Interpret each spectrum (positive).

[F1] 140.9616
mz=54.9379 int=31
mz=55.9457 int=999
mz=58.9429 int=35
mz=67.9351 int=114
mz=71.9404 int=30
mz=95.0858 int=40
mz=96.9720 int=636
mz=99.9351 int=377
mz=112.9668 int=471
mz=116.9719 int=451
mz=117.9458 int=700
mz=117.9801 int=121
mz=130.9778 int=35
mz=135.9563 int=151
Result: Reads as inorganic or metal-containing ion. Retention 0.1 min.

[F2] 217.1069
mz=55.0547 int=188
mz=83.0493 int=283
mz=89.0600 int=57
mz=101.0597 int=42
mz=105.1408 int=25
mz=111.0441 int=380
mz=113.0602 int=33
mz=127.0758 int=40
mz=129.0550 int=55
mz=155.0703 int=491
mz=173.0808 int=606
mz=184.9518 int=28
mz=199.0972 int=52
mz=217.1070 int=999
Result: [M+H]+ of C10H16O5; best candidate, uncertain: Lactone G (AA-DEG), O=C1CCCCC(=O)OCCOCCO1. Retention 0.2 min.
Assigned peaks: 55.0547: C4H7+; 83.0493: C5H7O+; 89.0600: C4H9O2+; 101.0597: C5H9O2+; 111.0441: C6H7O2+; 113.0602: C6H9O2+; 127.0758: C7H11O2+; 129.0550: C6H9O3+; 155.0703: C8H11O3+; 173.0808: C8H13O4+; 199.0972: C10H15O4+; 217.1070: C10H17O5+ precursor
Candidates for C10H16O5 [M+H]+, with the chance of each: Lactone G (AA-DEG), O=C1CCCCC(=O)OCCOCCO1 (0.61); not listed (0.39)

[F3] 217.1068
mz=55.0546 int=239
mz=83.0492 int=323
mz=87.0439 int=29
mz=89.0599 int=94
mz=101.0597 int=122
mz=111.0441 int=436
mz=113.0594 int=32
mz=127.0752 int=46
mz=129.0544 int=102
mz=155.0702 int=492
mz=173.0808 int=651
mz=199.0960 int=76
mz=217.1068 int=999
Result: [M+H]+ of C10H16O5; best candidate, uncertain: Lactone G (AA-DEG), O=C1CCCCC(=O)OCCOCCO1. Retention 0.4 min.
Assigned peaks: 55.0546: C4H7+; 83.0492: C5H7O+; 87.0439: C4H7O2+; 89.0599: C4H9O2+; 101.0597: C5H9O2+; 111.0441: C6H7O2+; 113.0594: C6H9O2+; 127.0752: C7H11O2+; 129.0544: C6H9O3+; 155.0702: C8H11O3+; 173.0808: C8H13O4+; 199.0960: C10H15O4+; 217.1068: C10H17O5+ precursor
Candidates for C10H16O5 [M+H]+, with the chance of each: Lactone G (AA-DEG), O=C1CCCCC(=O)OCCOCCO1 (0.61); not listed (0.39)

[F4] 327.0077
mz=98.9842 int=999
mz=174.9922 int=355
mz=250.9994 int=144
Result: Tentative composition C9H19Cl3O4P+. Retention 0.4 min.
Candidates for C9H18Cl3O4P [M+H]+, with the chance of each: Tris(2-chloropropyl) phosphate, CC(Cl)COP(=O)(OCC(C)Cl)OCC(C)Cl (0.21); Tris(1-chloro-2-propyl)phosphate, CC(CCl)OP(=O)(OC(C)CCl)OC(C)CCl (0.17); bis(1-chloropropan-2-yl) 2-chloropropyl phosphate, CC(Cl)COP(=O)(OC(C)CCl)OC(C)CCl (0.06); 1-chloropropan-2-yl bis(2-chloropropyl) phosphate, CC(Cl)COP(=O)(OCC(C)Cl)OC(C)CCl (0.04); Tris(3-chloropropyl) phosphate, O=P(OCCCCl)(OCCCCl)OCCCCl (0.04); not listed (0.48)

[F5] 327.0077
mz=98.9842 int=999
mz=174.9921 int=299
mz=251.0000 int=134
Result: Tentative composition C9H19Cl3O4P+. Retention 0.5 min.
Candidates for C9H18Cl3O4P [M+H]+, with the chance of each: Tris(2-chloropropyl) phosphate, CC(Cl)COP(=O)(OCC(C)Cl)OCC(C)Cl (0.21); Tris(1-chloro-2-propyl)phosphate, CC(CCl)OP(=O)(OC(C)CCl)OC(C)CCl (0.17); bis(1-chloropropan-2-yl) 2-chloropropyl phosphate, CC(Cl)COP(=O)(OC(C)CCl)OC(C)CCl (0.06); 1-chloropropan-2-yl bis(2-chloropropyl) phosphate, CC(Cl)COP(=O)(OCC(C)Cl)OC(C)CCl (0.04); Tris(3-chloropropyl) phosphate, O=P(OCCCCl)(OCCCCl)OCCCCl (0.04); not listed (0.48)

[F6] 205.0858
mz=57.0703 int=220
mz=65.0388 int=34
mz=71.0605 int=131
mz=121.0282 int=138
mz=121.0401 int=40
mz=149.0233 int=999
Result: [M+H-H2O]+ of C12H14O4; probably Monobutyl phthalate, CCCCOC(=O)c1ccccc1C(=O)O or a near isomer. Retention 0.6 min.
Assigned peaks: 57.0703: C4H9+; 121.0282: C7H5O2+; 149.0233: C8H5O3+
Candidates for C12H14O4 [M+H-H2O]+, with the chance of each: Monobutyl phthalate, CCCCOC(=O)c1ccccc1C(=O)O (0.41); not listed (0.59)

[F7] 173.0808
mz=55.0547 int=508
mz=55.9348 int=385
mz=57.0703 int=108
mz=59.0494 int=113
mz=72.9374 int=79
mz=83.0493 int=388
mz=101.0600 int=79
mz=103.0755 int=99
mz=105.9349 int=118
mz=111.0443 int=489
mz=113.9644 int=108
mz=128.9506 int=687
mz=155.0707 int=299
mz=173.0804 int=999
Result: Tentative composition C8H13O4+. May be an in-source fragment. Retention 0.6 min.
Assigned peaks: 55.0547: C4H7+; 57.0703: C4H9+; 59.0494: C3H7O+; 83.0493: C5H7O+; 101.0600: C5H9O2+; 103.0755: C5H11O2+; 111.0443: C6H7O2+; 155.0707: C8H11O3+; 173.0804: C8H13O4+ precursor

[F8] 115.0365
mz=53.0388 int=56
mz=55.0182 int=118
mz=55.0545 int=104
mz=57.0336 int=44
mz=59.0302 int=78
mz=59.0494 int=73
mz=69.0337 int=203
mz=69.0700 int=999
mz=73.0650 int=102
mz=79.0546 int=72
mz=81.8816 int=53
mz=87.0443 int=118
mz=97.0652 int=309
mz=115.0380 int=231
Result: Small ions: 59.0494 C3H7O+. Retention 0.6 min.

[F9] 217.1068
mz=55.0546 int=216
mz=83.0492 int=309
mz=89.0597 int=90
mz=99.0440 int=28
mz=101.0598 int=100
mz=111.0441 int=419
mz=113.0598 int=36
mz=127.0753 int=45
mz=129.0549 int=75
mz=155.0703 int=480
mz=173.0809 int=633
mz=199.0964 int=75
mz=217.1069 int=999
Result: [M+H]+ of C10H16O5; best candidate, uncertain: Lactone G (AA-DEG), O=C1CCCCC(=O)OCCOCCO1. Retention 0.7 min.
Assigned peaks: 55.0546: C4H7+; 83.0492: C5H7O+; 89.0597: C4H9O2+; 99.0440: C5H7O2+; 101.0598: C5H9O2+; 111.0441: C6H7O2+; 113.0598: C6H9O2+; 127.0753: C7H11O2+; 129.0549: C6H9O3+; 155.0703: C8H11O3+; 173.0809: C8H13O4+; 199.0964: C10H15O4+; 217.1069: C10H17O5+ precursor
Candidates for C10H16O5 [M+H]+, with the chance of each: Lactone G (AA-DEG), O=C1CCCCC(=O)OCCOCCO1 (0.61); not listed (0.39)

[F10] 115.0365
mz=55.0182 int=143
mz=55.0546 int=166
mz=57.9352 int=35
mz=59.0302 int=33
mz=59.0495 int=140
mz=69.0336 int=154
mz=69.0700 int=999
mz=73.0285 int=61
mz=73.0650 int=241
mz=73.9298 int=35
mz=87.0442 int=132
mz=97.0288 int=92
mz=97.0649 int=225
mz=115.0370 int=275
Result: Small ions: 73.0285 C3H5O2+, 59.0495 C3H7O+. Retention 0.7 min.

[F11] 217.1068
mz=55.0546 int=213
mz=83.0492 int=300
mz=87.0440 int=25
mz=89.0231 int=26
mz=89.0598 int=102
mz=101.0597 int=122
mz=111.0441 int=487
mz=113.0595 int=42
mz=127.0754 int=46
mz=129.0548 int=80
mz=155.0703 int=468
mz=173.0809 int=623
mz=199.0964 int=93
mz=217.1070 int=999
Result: [M+H]+ of C10H16O5; best candidate, uncertain: Lactone G (AA-DEG), O=C1CCCCC(=O)OCCOCCO1. Retention 0.8 min.
Assigned peaks: 55.0546: C4H7+; 83.0492: C5H7O+; 87.0440: C4H7O2+; 89.0231: C3H5O3+; 89.0598: C4H9O2+; 101.0597: C5H9O2+; 111.0441: C6H7O2+; 113.0595: C6H9O2+; 127.0754: C7H11O2+; 129.0548: C6H9O3+; 155.0703: C8H11O3+; 173.0809: C8H13O4+; 199.0964: C10H15O4+; 217.1070: C10H17O5+ precursor
Candidates for C10H16O5 [M+H]+, with the chance of each: Lactone G (AA-DEG), O=C1CCCCC(=O)OCCOCCO1 (0.61); not listed (0.39)

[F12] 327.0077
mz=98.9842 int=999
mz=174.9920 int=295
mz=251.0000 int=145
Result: Tentative composition C9H19Cl3O4P+. Retention 0.8 min.
Candidates for C9H18Cl3O4P [M+H]+, with the chance of each: Tris(2-chloropropyl) phosphate, CC(Cl)COP(=O)(OCC(C)Cl)OCC(C)Cl (0.21); Tris(1-chloro-2-propyl)phosphate, CC(CCl)OP(=O)(OC(C)CCl)OC(C)CCl (0.17); bis(1-chloropropan-2-yl) 2-chloropropyl phosphate, CC(Cl)COP(=O)(OC(C)CCl)OC(C)CCl (0.06); 1-chloropropan-2-yl bis(2-chloropropyl) phosphate, CC(Cl)COP(=O)(OCC(C)Cl)OC(C)CCl (0.04); Tris(3-chloropropyl) phosphate, O=P(OCCCCl)(OCCCCl)OCCCCl (0.04); not listed (0.48)

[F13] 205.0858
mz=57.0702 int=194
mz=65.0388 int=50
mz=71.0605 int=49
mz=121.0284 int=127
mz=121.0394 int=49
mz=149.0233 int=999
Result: [M+H-H2O]+ of C12H14O4; probably Monobutyl phthalate, CCCCOC(=O)c1ccccc1C(=O)O or a near isomer. Retention 0.8 min.
Assigned peaks: 57.0702: C4H9+; 65.0388: C5H5+; 121.0284: C7H5O2+; 149.0233: C8H5O3+
Candidates for C12H14O4 [M+H-H2O]+, with the chance of each: Monobutyl phthalate, CCCCOC(=O)c1ccccc1C(=O)O (0.41); not listed (0.59)

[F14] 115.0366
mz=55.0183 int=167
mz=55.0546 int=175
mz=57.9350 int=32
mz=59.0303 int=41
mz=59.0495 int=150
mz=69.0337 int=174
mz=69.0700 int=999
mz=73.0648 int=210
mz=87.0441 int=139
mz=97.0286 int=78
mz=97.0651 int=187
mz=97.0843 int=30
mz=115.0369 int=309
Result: Small ions: 59.0495 C3H7O+. Retention 0.9 min.

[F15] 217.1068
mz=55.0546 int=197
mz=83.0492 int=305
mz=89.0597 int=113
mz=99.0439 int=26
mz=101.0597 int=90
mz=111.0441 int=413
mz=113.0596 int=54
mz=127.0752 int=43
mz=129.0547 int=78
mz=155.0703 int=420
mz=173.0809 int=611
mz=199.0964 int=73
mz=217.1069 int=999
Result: [M+H]+ of C10H16O5; best candidate, uncertain: Lactone G (AA-DEG), O=C1CCCCC(=O)OCCOCCO1. Retention 0.9 min.
Assigned peaks: 55.0546: C4H7+; 83.0492: C5H7O+; 89.0597: C4H9O2+; 99.0439: C5H7O2+; 101.0597: C5H9O2+; 111.0441: C6H7O2+; 113.0596: C6H9O2+; 127.0752: C7H11O2+; 129.0547: C6H9O3+; 155.0703: C8H11O3+; 173.0809: C8H13O4+; 199.0964: C10H15O4+; 217.1069: C10H17O5+ precursor
Candidates for C10H16O5 [M+H]+, with the chance of each: Lactone G (AA-DEG), O=C1CCCCC(=O)OCCOCCO1 (0.61); not listed (0.39)

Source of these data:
Run type: blank
Project: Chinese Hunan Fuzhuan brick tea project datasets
Keywords: dark tea, solid fermentation, Fuzhuan brick tea
